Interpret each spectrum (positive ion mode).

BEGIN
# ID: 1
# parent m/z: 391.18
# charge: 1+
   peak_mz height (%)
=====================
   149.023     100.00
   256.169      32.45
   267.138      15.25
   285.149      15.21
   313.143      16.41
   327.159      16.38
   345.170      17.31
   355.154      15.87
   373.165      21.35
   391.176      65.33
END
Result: Unassigned. RT = 6.3 min

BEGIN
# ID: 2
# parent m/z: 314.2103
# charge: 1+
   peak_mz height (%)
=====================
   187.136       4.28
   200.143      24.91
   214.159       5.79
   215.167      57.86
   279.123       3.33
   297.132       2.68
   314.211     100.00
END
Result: Not annotated. RT = 6.2 min

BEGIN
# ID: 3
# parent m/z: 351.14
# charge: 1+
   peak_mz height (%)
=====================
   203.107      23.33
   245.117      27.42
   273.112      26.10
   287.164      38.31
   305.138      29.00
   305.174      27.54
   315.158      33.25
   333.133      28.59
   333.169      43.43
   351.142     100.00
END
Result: Reads as calcium adduct ion (CaC18H28O2Cl+). RT = 6.5 min

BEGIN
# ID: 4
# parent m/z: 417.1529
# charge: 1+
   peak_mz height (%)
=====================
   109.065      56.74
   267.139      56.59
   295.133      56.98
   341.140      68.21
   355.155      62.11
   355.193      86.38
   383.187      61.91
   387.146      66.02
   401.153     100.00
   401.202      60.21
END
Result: Fragments with one fitting formula: 109.065 C7H9O+. RT = 6.6 min

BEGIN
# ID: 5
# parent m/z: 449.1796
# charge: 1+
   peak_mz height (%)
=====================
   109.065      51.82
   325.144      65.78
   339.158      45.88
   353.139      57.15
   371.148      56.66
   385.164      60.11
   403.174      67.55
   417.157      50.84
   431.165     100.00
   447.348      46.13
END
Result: Fragments with one fitting formula: 109.065 C7H9O+. RT = 6.4 min

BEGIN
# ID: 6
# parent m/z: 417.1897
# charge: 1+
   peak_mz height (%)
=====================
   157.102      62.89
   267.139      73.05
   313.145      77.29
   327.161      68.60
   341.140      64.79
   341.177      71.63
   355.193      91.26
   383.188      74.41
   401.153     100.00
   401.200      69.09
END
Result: Unassigned. RT = 6.7 min

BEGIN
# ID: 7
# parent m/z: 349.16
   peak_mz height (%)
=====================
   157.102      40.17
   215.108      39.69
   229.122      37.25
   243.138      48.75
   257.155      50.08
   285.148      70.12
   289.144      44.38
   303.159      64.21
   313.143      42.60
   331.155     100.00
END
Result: No annotation. RT = 6.2 min

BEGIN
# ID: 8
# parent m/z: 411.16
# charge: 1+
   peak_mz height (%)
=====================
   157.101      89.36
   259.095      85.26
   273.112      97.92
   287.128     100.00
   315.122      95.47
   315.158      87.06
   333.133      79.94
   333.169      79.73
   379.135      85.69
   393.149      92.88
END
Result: Reads as calcium adduct ion (CaC15H33NO7S+). RT = 6.6 min

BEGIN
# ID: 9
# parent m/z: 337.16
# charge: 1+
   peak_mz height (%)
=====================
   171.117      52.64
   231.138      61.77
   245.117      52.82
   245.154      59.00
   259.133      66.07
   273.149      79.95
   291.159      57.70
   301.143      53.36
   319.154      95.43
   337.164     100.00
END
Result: Reads as calcium adduct ion (CaC13H31NO4S+). RT = 6.8 min

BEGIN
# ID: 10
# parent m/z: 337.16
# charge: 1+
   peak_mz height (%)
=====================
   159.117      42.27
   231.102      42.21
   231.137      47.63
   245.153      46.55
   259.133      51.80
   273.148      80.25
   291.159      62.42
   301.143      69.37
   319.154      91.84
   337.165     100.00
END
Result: Reads as calcium adduct ion (CaC13H31NO4S+). RT = 6.2 min

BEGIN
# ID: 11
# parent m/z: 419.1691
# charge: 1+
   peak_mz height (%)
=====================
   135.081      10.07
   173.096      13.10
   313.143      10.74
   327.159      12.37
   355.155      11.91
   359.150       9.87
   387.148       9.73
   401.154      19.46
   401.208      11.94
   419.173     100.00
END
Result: Fragments with one fitting formula: 135.081 C9H11O+. RT = 6.2 min

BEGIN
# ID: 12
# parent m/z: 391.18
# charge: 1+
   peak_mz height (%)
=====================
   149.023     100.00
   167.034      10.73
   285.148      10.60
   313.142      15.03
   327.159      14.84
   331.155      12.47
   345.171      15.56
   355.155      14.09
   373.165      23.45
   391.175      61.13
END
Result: No confident match or formula. RT = 6.8 min

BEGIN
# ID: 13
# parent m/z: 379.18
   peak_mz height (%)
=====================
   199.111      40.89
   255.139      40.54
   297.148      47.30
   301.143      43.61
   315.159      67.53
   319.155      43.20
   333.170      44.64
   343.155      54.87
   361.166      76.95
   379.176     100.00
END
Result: Reads as calcium adduct ion (CaC16H34NO4Cl+). RT = 6.2 min

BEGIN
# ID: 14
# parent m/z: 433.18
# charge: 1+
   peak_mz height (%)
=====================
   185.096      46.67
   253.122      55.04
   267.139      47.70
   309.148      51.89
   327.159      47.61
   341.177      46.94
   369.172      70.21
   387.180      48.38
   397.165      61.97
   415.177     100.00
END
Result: Unknown. RT = 6.2 min

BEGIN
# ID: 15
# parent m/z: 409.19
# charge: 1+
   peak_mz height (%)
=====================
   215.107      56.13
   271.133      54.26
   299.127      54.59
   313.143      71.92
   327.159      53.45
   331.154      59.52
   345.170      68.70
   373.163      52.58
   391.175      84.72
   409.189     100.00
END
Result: Reads as calcium adduct ion (CaC17H36NO5Cl+). RT = 6.8 min

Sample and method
Source given for the study: environmental samples
Acquired on: Q Exactive
Run details: latitude and longitude as deposited: 34.85 N, 121.56 W; method: C18 reverse phase, positive ESI, Q Exactive; extract: PPL solid-phase extraction, methanol elution; material: seawater dissolved organic matter
Data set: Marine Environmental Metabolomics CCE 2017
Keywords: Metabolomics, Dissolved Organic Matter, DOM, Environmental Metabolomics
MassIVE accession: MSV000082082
